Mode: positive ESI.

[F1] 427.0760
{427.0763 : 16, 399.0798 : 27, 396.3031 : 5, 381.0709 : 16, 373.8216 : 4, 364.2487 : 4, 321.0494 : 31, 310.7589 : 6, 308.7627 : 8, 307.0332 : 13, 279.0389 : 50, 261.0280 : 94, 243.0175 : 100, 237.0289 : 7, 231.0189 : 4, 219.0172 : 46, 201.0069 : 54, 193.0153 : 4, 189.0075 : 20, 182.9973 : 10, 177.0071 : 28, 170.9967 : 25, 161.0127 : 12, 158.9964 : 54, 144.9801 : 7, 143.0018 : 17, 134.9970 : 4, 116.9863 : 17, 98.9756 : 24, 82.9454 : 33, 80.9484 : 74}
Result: Reads as metal adduct ion. Confidence 0.58. Retention time: 0.7 min.

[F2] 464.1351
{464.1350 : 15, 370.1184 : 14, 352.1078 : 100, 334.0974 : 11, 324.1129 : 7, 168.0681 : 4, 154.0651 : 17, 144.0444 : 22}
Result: By mass alone: 144.0444 C9H6NO+. Retention time: 6.8 min.

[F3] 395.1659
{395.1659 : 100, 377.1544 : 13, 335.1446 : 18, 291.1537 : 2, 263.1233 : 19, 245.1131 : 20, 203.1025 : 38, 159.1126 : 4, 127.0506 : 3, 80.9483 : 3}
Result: Losses from the precursor: C2H4O2 to 335.1446. By mass alone: 127.0506 C5H7N2O2+. Formula candidates: C16H23N6O6+ (57% of fragment height). Retention time: 0.9 min.

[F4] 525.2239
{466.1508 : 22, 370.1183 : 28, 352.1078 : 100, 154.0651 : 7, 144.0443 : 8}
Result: Losses from the precursor: C3H9N to 466.1508. By mass alone: 144.0443 C9H6NO+. Retention time: 6.1 min.

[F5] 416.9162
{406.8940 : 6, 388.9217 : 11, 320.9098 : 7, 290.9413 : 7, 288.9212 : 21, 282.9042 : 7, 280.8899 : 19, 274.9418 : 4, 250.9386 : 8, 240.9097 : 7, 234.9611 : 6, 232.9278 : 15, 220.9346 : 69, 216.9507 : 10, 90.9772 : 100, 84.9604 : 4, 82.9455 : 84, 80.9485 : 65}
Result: Reads as inorganic or metal-containing ion. Confidence 0.80. Retention time: 0.6 min.

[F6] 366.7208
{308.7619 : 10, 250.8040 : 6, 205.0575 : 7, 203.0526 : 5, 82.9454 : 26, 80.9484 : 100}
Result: Reads as inorganic or metal-containing ion. Confidence 0.80. Retention time: 0.7 min.

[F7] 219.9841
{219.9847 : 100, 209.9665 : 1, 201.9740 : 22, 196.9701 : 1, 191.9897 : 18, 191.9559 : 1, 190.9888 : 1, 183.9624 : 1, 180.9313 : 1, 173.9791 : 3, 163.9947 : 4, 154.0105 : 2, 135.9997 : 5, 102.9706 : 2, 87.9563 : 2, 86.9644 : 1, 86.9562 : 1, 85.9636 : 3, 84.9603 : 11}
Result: Losses from the precursor: H2O to 201.9740, CO to 191.9897, CH2O2 to 173.9791. Retention time: 0.6 min.

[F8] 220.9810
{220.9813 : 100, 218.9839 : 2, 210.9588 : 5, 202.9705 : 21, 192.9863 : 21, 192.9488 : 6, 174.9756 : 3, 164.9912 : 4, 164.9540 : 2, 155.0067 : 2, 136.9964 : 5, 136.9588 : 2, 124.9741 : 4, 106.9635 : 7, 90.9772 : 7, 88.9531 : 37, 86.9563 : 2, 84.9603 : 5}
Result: Reads as inorganic or metal-containing ion. Confidence 0.80. Retention time: 0.6 min.

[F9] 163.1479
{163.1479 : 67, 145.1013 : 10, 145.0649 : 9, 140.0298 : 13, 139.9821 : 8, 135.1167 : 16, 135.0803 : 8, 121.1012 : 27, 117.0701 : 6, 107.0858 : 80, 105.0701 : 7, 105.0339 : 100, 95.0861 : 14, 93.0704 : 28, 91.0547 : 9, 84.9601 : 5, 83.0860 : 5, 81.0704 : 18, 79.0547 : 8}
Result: The ion is C12H19+. Confidence 0.99. Retention time: 7.0 min.
Peak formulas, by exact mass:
  163.1479 = C12H19+ (precursor)
  135.1167 = C10H15+ (C2H4 lost)
  107.0858 = C8H11+ (C4H8 lost)
  105.0701 = C8H9+ (C4H10 lost)
  95.0861 = C7H11+ (C5H8 lost)
  93.0704 = C7H9+ (C5H10 lost)
  91.0547 = C7H7+ (C5H12 lost)
  83.0860 = C6H11+ (C6H8 lost)
  81.0704 = C6H9+ (C6H10 lost)
  79.0547 = C6H7+ (C6H12 lost)

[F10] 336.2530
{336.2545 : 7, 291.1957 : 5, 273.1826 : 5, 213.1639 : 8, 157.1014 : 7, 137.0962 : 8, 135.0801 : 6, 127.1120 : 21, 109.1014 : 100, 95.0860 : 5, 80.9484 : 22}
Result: Likely formula C20H30O3 ([M+NH4]+, ion C20H34NO3+). Confidence 0.75. Retention time: 9.0 min.
Peak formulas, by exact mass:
  336.2545 = C20H34NO3+ (precursor)
  291.1957 = C18H27O3+ (C2H7N lost)
  157.1014 = C12H13+ (C8H21NO3 lost)
  137.0962 = C9H13O+ (C11H21NO2 lost)
  135.0801 = C9H11O+
  127.1120 = C8H15O+
  109.1014 = C8H13+
  95.0860 = C7H11+

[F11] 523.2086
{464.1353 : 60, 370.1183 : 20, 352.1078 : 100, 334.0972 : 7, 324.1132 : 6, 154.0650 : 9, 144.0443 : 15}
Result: Losses from the precursor: C3H9N to 464.1353. By mass alone: 144.0443 C9H6NO+. Retention time: 6.8 min.

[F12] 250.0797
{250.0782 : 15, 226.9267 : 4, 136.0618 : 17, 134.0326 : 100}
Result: Likely formula C9H13N3O4 ([M+Na]+, ion C9H13N3NaO4+). Confidence 0.86. Retention time: 0.9 min.
Ranked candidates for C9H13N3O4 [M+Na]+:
  Deoxycytidine, N=c1ccn(C2CC(O)C(CO)O2)c(O)n1 0.15
  something else 0.85
Peak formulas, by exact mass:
  250.0782 = C9H13N3NaO4+ (precursor)
  134.0326 = C4H5N3NaO+ (C5H8O3 lost)

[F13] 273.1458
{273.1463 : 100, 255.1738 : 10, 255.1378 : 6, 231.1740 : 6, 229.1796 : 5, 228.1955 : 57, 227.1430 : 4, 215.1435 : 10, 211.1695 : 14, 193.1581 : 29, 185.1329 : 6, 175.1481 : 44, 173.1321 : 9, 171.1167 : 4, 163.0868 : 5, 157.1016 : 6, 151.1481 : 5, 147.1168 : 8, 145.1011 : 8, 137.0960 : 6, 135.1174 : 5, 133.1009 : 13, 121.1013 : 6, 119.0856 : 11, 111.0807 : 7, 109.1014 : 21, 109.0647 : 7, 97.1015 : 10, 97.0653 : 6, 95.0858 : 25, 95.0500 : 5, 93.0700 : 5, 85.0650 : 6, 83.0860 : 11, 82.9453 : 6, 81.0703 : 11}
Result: Tentative composition C15H22NaO3+. The call may need more than this one scan. Confidence 0.67. Retention time: 7.9 min.
Peak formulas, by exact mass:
  273.1463 = C15H22NaO3+ (precursor)
  215.1435 = C15H19O+ (H3NaO2 lost)
  193.1581 = C13H21O+ (C2HNaO2 lost)
  185.1329 = C14H17+ (CH5NaO3 lost)
  175.1481 = C13H19+ (C2H3NaO3 lost)
  173.1321 = C13H17+ (C2H5NaO3 lost)
  171.1167 = C13H15+ (C2H7NaO3 lost)
  157.1016 = C12H13+ (C3H9NaO3 lost)
  151.1481 = C11H19+ (C4H3NaO3 lost)
  147.1168 = C11H15+ (C4H7NaO3 lost)
  145.1011 = C11H13+ (C4H9NaO3 lost)
  137.0960 = C9H13O+ (C6H9NaO2 lost)
  135.1174 = C10H15+ (C5H7NaO3 lost)
  133.1009 = C10H13+ (C5H9NaO3 lost)
  119.0856 = C9H11+ (C6H11NaO3 lost)
  111.0807 = C7H11O+ (C8H11NaO2 lost)
  109.1014 = C8H13+ (C7H9NaO3 lost)
  109.0647 = C7H9O+ (C8H13NaO2 lost)
  97.1015 = C7H13+ (C8H9NaO3 lost)
  97.0653 = C6H9O+ (C9H13NaO2 lost)
  95.0858 = C7H11+ (C8H11NaO3 lost)
  95.0500 = C6H7O+ (C9H15NaO2 lost)
  93.0700 = C7H9+ (C8H13NaO3 lost)
  85.0650 = C5H9O+ (C10H13NaO2 lost)
  83.0860 = C6H11+ (C9H11NaO3 lost)
  81.0703 = C6H9+ (C9H13NaO3 lost)

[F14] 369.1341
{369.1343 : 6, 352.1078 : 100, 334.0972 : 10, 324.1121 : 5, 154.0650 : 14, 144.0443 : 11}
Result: Likely formula C22H16N4O2 ([M+H]+, ion C22H17N4O2+). Confidence 0.89. Retention time: 6.0 min.
Peak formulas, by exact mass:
  369.1343 = C22H17N4O2+ (precursor)
  352.1078 = C22H14N3O2+ (NH3 lost)
  334.0972 = C22H12N3O+ (H2O + NH3 lost)
  154.0650 = C11H8N+
  144.0443 = C9H6NO+

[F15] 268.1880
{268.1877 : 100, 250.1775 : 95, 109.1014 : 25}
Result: Losses from the precursor: H2O to 250.1775. Retention time: 8.0 min.

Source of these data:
Source given for the study: environmental samples
Mass spectrometer: Q Exactive
Preparation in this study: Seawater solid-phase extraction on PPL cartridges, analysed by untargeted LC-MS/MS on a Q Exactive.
Material: coastal sea water DOM
Extract: PPL solid-phase extraction
Data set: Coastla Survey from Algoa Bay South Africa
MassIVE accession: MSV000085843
